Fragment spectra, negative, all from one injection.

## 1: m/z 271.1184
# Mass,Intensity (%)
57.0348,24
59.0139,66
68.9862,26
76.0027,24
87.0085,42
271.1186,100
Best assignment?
Best ion formula, uncertain: C13H19O6-. Estimated probability 0.89. Elutes at 1091 s. CE 30.
Fragment ions: m/z 271.1186 precursor | m/z 87.0085 C3H3O3- | m/z 59.0139 C2H3O2- | m/z 57.0348 C3H5O-

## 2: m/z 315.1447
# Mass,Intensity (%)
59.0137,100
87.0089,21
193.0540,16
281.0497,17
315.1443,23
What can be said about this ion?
Best ion formula, uncertain: C15H23O7-. A better scan would help confirm this. Estimated probability 0.90. Elutes at 1089 s. CE 30.
Fragment ions: m/z 315.1443 precursor | m/z 87.0089 C3H3O3- | m/z 59.0137 C2H3O2-

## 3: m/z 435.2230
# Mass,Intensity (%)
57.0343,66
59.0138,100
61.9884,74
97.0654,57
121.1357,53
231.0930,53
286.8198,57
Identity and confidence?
Best ion formula, uncertain: C20H35O10-. A better scan would help confirm this. Much of the strong signal is not assigned to this ion. Elutes at 1088 s. CE 30.

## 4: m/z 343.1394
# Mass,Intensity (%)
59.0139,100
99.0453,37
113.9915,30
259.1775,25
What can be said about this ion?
Best ion formula, uncertain: C16H23O8-. Estimated probability 0.88. The spectrum may be mixed. Elutes at 1090 s. CE 30.
Fragment ions: m/z 99.0453 C5H7O2- | m/z 59.0139 C2H3O2-

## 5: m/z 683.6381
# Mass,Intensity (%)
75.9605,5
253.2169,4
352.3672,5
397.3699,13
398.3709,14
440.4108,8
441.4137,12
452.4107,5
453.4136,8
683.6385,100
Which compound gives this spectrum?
The ion is C42H84NO5-. The selected precursor is its M+1 isotope peak. Elutes at 1091 s. CE 30.

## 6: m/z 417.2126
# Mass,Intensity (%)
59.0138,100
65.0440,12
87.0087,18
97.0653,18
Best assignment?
The ion is C20H33O9-. A better scan would help confirm this. Estimated probability 0.95. Elutes at 1088 s. CE 30.
Fragment ions: m/z 97.0653 C6H9O- | m/z 87.0087 C3H3O3- | m/z 59.0138 C2H3O2-

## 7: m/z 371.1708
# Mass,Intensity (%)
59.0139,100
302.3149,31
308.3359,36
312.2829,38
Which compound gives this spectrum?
Best ion formula, uncertain: C18H27O8-. The spectrum may be mixed. Elutes at 1088 s. CE 30.

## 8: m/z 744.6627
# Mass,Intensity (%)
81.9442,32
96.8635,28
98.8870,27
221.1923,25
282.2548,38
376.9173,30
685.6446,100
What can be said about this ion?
Best ion formula, uncertain: C44H88NO7-. The selected precursor is its M+2 isotope peak. Elutes at 1091 s. CE 30.

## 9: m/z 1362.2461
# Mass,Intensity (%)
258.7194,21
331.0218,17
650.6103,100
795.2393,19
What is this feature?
Best ion formula, uncertain: C84H165N2O10-. Another ion of the same compound would help confirm this. Much of the strong signal is not assigned to this ion. Elutes at 1088 s. CE 30.

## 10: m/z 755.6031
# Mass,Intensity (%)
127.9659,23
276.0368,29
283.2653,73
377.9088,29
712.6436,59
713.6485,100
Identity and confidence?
Best ion formula, uncertain: C44H83O9-. A better scan would help confirm this. Much of the strong signal is not assigned to this ion. Elutes at 1090 s. CE 30.

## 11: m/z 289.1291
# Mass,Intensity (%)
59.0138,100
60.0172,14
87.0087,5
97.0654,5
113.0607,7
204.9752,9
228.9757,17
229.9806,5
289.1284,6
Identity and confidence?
Best ion formula, uncertain: C13H21O7-. A better scan would help confirm this. Estimated probability 0.79. The spectrum may be mixed. Elutes at 1089 s. CE 30.
Fragment ions: m/z 289.1284 precursor | m/z 113.0607 C6H9O2- | m/z 97.0654 C6H9O- | m/z 87.0087 C3H3O3- | m/z 59.0138 C2H3O2-

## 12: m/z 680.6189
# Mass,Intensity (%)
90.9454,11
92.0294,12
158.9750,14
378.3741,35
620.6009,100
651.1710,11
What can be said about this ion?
The ion is C42H82NO5-. Elutes at 1091 s. CE 30.

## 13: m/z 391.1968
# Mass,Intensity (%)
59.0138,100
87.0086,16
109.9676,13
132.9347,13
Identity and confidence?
The ion is C18H31O9-. A better scan would help confirm this. Estimated probability 0.94. The spectrum may be mixed. Elutes at 1088 s. CE 30.
Fragment ions: m/z 87.0086 C3H3O3- | m/z 59.0138 C2H3O2-

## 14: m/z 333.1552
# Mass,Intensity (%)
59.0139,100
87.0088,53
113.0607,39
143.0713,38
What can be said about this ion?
Best ion formula, uncertain: C15H25O8-. Estimated probability 0.62. Elutes at 1088 s. CE 30.
Fragment ions: m/z 143.0713 C7H11O3- | m/z 113.0607 C6H9O2- | m/z 87.0088 C3H3O3- | m/z 59.0139 C2H3O2-

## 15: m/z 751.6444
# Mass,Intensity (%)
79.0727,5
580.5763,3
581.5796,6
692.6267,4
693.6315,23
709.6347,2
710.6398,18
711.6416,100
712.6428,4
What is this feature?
The ion is C46H87O7-. A better scan would help confirm this. Much of the strong signal is not assigned to this ion. Elutes at 1091 s. CE 30.

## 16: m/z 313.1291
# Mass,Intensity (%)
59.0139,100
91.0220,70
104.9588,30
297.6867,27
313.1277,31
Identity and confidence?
The ion is C15H21O7-. Another ion of the same compound would help confirm this. The spectrum may be mixed. Elutes at 1090 s. CE 30.

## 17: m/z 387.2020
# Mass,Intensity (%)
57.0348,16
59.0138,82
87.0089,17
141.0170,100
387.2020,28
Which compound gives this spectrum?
Best ion formula, uncertain: C19H31O8-. Estimated probability 0.57. The spectrum may be mixed. Elutes at 1088 s. CE 30.
Fragment ions: m/z 387.2020 precursor | m/z 87.0089 C3H3O3- | m/z 59.0138 C2H3O2- | m/z 57.0348 C3H5O-

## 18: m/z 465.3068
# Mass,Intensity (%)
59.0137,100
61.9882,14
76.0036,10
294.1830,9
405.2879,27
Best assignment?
Ranked ion formulas (unconfirmed): C24H41N4O5-, score 0.17. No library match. Elutes at 1091 s. CE 30.

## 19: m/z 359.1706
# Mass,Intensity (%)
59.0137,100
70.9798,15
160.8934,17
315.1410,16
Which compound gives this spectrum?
Best ion formula, uncertain: C17H27O8-. Estimated probability 0.89. Elutes at 1091 s. CE 30.
Fragment ions: m/z 59.0137 C2H3O2-

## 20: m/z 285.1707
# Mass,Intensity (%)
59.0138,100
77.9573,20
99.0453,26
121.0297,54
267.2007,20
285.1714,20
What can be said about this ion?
Best ion formula, uncertain: C15H25O5-. Estimated probability 0.77. The spectrum may be mixed. Elutes at 1090 s. CE 30.
Fragment ions: m/z 285.1714 precursor | m/z 121.0297 C7H5O2- | m/z 99.0453 C5H7O2- | m/z 59.0138 C2H3O2-

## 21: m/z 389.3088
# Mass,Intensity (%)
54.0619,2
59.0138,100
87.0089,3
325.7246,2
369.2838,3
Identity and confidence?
Best ion formula, uncertain: C22H45O3S-. A better scan would help confirm this. Estimated probability 0.71. Elutes at 1089 s. CE 30.
Fragment ions: m/z 59.0138 C2H3O2-

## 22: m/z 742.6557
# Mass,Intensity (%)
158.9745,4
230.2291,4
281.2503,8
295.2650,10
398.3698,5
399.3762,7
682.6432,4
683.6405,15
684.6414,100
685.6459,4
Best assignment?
The ion is C44H88NO7-. A better scan would help confirm this. Much of the strong signal is not assigned to this ion. Elutes at 1091 s. CE 30.

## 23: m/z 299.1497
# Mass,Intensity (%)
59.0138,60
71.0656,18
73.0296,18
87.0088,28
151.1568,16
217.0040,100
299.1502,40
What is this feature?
The ion is C15H23O6-. Another ion of the same compound would help confirm this. The spectrum may be mixed. Elutes at 1088 s. CE 30.

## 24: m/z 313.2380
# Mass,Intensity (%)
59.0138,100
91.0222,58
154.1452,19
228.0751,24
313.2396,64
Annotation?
The ion is C18H33O4-. The spectrum may be mixed. Elutes at 1088 s. CE 30.

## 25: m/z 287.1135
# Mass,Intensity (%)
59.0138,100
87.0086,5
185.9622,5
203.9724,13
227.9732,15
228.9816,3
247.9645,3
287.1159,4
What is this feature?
Best ion formula, uncertain: C13H19O7-. Estimated probability 0.56. The spectrum may be mixed. Elutes at 1088 s. CE 30.
Fragment ions: m/z 287.1159 precursor | m/z 87.0086 C3H3O3- | m/z 59.0138 C2H3O2-

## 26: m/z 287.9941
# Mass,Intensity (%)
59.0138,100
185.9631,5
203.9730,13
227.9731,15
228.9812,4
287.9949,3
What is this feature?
Precursor loses C2H4O2 to 227.9731. Ranked ion formulas (unconfirmed): C8H8N3O5P2-, score 0.67; C6H11NO8PS-, score 0.18. Top candidate: [M-H]- of C8H9N3O5P2. Assuming C8H8N3O5P2-: fragment formulas: 227.9731 C6H4N3O3P2-, 203.9730 C4H4N3O3P2-, 59.0138 C2H3O2-. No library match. Elutes at 1088 s. CE 30.

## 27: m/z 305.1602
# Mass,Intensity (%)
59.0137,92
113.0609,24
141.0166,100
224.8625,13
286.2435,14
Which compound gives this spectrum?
The ion is C14H25O7-. Another ion of the same compound would help confirm this. Much of the strong signal is not assigned to this ion. The spectrum may be mixed. Elutes at 1090 s. CE 30.

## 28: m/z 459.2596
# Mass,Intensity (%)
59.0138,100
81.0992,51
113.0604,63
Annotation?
Best ion formula, uncertain: C23H39O9-. A better scan would help confirm this. Estimated probability 0.71. The spectrum may be mixed. Elutes at 1090 s. CE 30.
Fragment ions: m/z 113.0604 C6H9O2- | m/z 59.0138 C2H3O2-

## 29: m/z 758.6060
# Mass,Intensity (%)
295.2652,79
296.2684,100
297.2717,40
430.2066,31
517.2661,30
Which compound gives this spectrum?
Best ion formula, uncertain: C43H85NO7P-. Much of the strong signal is not assigned to this ion. Elutes at 1088 s. CE 30.

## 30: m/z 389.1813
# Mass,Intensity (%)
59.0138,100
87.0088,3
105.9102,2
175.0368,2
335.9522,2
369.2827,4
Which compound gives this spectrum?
Best ion formula, uncertain: C18H29O9-. Estimated probability 0.67. The spectrum may be mixed. Elutes at 1091 s. CE 30.
Fragment ions: m/z 59.0138 C2H3O2-

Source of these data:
Species: Caenorhabditis elegans
Mass spectrometer: Thermo Orbitrap ID-X Tribrid
Medium: NGM plates with OP50, 51 mM NaCl
Genotype: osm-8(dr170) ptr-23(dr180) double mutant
Time: day 1 adult
Material: whole worms (day 1 adults)
Method: negative mode lipidomics, C18
Sample: sample source: C.Elegans tissue
Data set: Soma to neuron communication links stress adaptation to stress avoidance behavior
